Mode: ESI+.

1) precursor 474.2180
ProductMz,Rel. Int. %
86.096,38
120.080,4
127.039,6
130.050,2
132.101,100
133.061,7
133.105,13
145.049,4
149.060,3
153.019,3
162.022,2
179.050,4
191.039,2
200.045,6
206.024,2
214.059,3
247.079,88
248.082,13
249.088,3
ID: By mass alone: 127.039 C6H7O3+, 86.096 C5H12N+. Often a marker: 86.096 (leucine or isoleucine immonium); isomers are possible. RT 24 s.

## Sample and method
Source given for the study: food metagenome
Instrument: maXis
Study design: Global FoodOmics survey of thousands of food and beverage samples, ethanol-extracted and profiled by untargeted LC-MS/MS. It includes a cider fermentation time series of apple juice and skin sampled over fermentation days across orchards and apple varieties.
Extract: ethanol-water
Material: beverage
Method: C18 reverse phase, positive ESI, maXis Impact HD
Title: GFOP - Food - Plate1-26;28
